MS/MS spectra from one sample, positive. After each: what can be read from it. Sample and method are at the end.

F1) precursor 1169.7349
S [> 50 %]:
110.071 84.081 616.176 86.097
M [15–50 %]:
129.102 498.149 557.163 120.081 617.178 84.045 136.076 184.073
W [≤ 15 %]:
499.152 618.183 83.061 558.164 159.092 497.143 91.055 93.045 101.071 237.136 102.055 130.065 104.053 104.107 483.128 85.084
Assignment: Small ions: 159.092 C10H11N2+, 130.065 C9H8N+, 120.081 C8H10N+, 104.107 C5H14NO+, 102.055 C4H8NO2+, 101.071 C4H9N2O+, 93.045 C5H5N2+, 91.055 C7H7+, 86.097 C5H12N+, 84.081 C5H10N+, 84.045 C4H6NO+, 83.061 C4H7N2+. Commonly read as 120.081 (phenylalanine immonium), 84.081 (lysine or pipecolate immonium), 84.045 (glutamate or glutamine fragment), though other structures fit. No formula scored well. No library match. Observed at 2.8 min.

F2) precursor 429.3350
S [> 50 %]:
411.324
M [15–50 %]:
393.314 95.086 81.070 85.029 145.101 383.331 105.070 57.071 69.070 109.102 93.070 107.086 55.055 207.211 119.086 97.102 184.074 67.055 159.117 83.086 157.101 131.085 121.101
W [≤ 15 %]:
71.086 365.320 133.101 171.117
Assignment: Losses from the precursor: CH2O2 to 383.331, CH2O2 + H2O to 365.320. Small ions: 171.117 C13H15+, 159.117 C12H15+, 157.101 C12H13+, 145.101 C11H13+, 133.101 C10H13+, 131.085 C10H11+, 121.101 C9H13+, 119.086 C9H11+, 109.102 C8H13+, 107.086 C8H11+, 105.070 C8H9+, 97.102 C7H13+, 95.086 C7H11+, 93.070 C7H9+, 85.029 C4H5O2+, 83.086 C6H11+, 81.070 C6H9+, 71.086 C5H11+, 69.070 C5H9+, 67.055 C5H7+, 57.071 C4H9+, 55.055 C4H7+. No formula scored well. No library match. Observed at 3.2 min.

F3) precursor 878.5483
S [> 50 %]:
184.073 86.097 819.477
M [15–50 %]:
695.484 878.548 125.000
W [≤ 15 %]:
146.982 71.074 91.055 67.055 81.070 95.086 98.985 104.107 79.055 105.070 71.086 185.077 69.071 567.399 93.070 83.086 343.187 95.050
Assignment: Tentative composition C46H82NNaO11P+. Confidence 0.54. Observed at 3.3 min.
Peak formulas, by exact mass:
  878.548 C46H82NNaO11P+ (precursor)
  819.477 C43H73NaO11P+ (loss of C3H9N)
  146.982 C2H5NaO4P+
  95.086 C7H11+
  91.055 C7H7+
  86.097 C5H12N+
  81.070 C6H9+
  67.055 C5H7+

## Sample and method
Species: Golden Syrian hamster
Mass spectrometer: Q Exactive Plus
Preparation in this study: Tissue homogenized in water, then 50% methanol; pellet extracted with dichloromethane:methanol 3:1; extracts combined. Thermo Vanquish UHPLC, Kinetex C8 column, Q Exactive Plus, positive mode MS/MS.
Sample: health: infected with Leishmania donovani; method: C8 column, positive mode, Q Exactive Plus; material: spleen; treatment: antibiotics
Project: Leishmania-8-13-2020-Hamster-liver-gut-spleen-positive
